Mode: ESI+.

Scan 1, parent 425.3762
strong (>30%): 322.310 [C21H40NO+]
medium (5-30%): 323.313 425.375 [C25H49N2O3+ precursor]
weak (<5%): 324.313
Interpretation: [M+H]+ of C25H48N2O3; a weak lead is CCCCCCCCC=CCCCCCCCC(=O)NCCC[N+](C)(C)CC(=O)[O-] or something close to it. (p = 0.67). It comes off at 354 s.
Structure candidates for C25H48N2O3 [M+H]+, most likely first: CCCCCCCCC=CCCCCCCCC(=O)NCCC[N+](C)(C)CC(=O)[O-] (0.67); other (0.33)

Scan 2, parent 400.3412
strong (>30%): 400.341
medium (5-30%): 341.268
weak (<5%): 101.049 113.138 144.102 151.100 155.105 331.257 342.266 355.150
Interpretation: Tentative composition C23H46NO4+. It comes off at 356 s.

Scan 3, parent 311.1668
strong (>30%): 135.045 [C8H7O2+] 161.097 [C11H13O+]
medium (5-30%): 92.027 118.078 125.059 [C7H9O2+] 146.072 162.099 165.050 277.228 311.164 [C20H23O3+ precursor]
Interpretation: Tentatively Avobenzone, COc1ccc(C(=O)CC(=O)c2ccc(C(C)(C)C)cc2)cc1 (C20H22O3, [M+H]+). Likely class: Linear 1,3-diarylpropanoids. (p = 0.58). It comes off at 358 s.
Structure candidates for C20H22O3 [M+H]+, most likely first: Avobenzone, COc1ccc(C(=O)CC(=O)c2ccc(C(C)(C)C)cc2)cc1 (0.58); other (0.42)

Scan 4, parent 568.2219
strong (>30%): 105.034 [C7H5O+] 149.060 [C9H9O2+] 193.084 [C11H13O3+] 341.102 [C19H17O6+]
medium (5-30%): 133.059 150.062 194.094 [C14H12N+] 342.113 385.119 437.782
Interpretation: C30H34NO10+; most likely C30H30O10 as [M+NH4]+. No structure assigned. This scan alone may not settle the call. (p = 0.73). It comes off at 359 s.
Structure candidates for C30H30O10 [M+NH4]+, most likely first: O=C(OCCOCCOC(=O)c1ccccc1C(=O)OCCOCCOC(=O)c1ccccc1)c1ccccc1 (in silico) (0.11); O=C(OCCOCCOC(=O)c1ccc(C(=O)OCCOCCOC(=O)c2ccccc2)cc1)c1ccccc1 (in silico) (0.03); other (0.86)

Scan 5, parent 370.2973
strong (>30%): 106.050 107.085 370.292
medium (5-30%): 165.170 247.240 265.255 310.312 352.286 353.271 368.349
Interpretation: Tentative composition C21H40NO4+. It comes off at 360 s.

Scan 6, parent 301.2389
strong (>30%): 121.100 [C9H13+] 135.117 [C10H15+] 177.091 191.179 [C14H23+] 209.190 [C14H25O+] 283.225 [C17H31O3+]
medium (5-30%): 105.033 [C7H5O+] 109.101 [C8H13+] 178.097 210.195
Interpretation: C17H33O4+; most likely C17H32O4 as [M+H]+. No structure assigned. Likely class: Glycerolipids. (p = 0.79). It comes off at 362 s.

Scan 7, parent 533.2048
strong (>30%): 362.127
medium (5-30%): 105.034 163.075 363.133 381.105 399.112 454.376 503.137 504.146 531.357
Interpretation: [M+H]+ of C26H25FN8O4, probably C#CCN(Cc1cc2c(=O)[nH]c(C)nc2cc1C)c1ccc(C(=O)NC(CCc2nn[nH]n2)C(=O)O)c(F)c1. Likely class: Benzene and substituted derivatives. (p = 0.77). It comes off at 364 s.
Structure candidates for C26H25FN8O4 [M+H]+, most likely first: C#CCN(Cc1cc2c(=O)[nH]c(C)nc2cc1C)c1ccc(C(=O)NC(CCc2nn[nH]n2)C(=O)O)c(F)c1 (0.77); other (0.23)

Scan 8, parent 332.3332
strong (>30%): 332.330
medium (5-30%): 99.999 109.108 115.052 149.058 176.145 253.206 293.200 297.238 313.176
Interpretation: Tentative composition C23H42N+. This scan alone may not settle the call. It comes off at 369 s.

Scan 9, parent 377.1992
strong (>30%): 297.239 [C16H34NaO3+] 298.245
weak (<5%): 299.249 375.253 375.369
Interpretation: C16H34NaO6S+; most likely C16H34O6S as [M+Na]+. No structure assigned. (p = 0.78). It comes off at 370 s.
Structure candidates for C16H34O6S [M+Na]+, most likely first: 2-(2-dodecoxyethoxy)ethyl hydrogen sulfate, CCCCCCCCCCCCOCCOCCOS(=O)(=O)O (0.46); other (0.54)

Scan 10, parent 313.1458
strong (>30%): 91.054 [C7H7+] 149.023 [C8H5O3+]
medium (5-30%): 92.058 150.027 187.151 205.086 [C12H13O3+] 245.228 261.219 279.236 293.212
Interpretation: [M+H]+ of C19H20O4; a weak lead is Benzyl butyl phthalate, CCCCOC(=O)c1ccccc1C(=O)OCc1ccccc1 or something close to it. (p = 0.56). It comes off at 371 s.
Structure candidates for C19H20O4 [M+H]+, most likely first: Benzyl butyl phthalate, CCCCOC(=O)c1ccccc1C(=O)OCc1ccccc1 (0.35); other (0.65)

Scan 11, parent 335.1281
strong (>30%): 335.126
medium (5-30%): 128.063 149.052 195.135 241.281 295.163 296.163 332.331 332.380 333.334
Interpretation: Tentative composition C19H20NaO4+. Another ion of the same compound would help confirm this. It comes off at 371 s.

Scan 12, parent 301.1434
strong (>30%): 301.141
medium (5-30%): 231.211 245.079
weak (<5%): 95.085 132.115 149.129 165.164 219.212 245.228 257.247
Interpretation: Tentative composition C16H22NaO4+. This scan alone may not settle the call. It comes off at 373 s.

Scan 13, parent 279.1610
strong (>30%): 149.024 [C8H5O3+]
medium (5-30%): 121.029 [C7H5O2+] 150.027 245.233
weak (<5%): 167.035 [C8H7O4+] 263.233
Interpretation: C16H23O4+; most likely C16H22O4 as [M+H]+. No structure assigned. Likely class: Benzene and substituted derivatives. (p = 0.90). It comes off at 373 s.
Structure candidates for C16H22O4 [M+H]+, most likely first: Octyl hydrogen phthalate, CCCCCCCCOC(=O)c1ccccc1C(=O)O (0.10); Diisobutyl phthalate, CC(C)COC(=O)c1ccccc1C(=O)OCC(C)C (0.09); Dibutyl phthalate, CCCCOC(=O)c1ccccc1C(=O)OCCCC (0.04); other (0.77)

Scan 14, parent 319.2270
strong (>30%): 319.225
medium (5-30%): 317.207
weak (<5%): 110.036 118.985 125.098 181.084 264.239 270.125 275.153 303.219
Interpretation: Tentative composition C18H32NaO3+. Another ion of the same compound would help confirm this. It comes off at 374 s.

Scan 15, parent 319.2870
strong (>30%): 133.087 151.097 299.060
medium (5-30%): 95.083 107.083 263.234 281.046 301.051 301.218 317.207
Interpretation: Tentative composition C18H39O4+. This scan alone may not settle the call. It comes off at 377 s.

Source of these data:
Source: Homo sapiens
Instrument: maXis
Preparation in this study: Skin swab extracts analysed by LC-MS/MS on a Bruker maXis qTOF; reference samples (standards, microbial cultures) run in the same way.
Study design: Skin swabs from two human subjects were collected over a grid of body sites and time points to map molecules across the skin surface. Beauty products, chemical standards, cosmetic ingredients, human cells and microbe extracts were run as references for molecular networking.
Material: skin swab
Study: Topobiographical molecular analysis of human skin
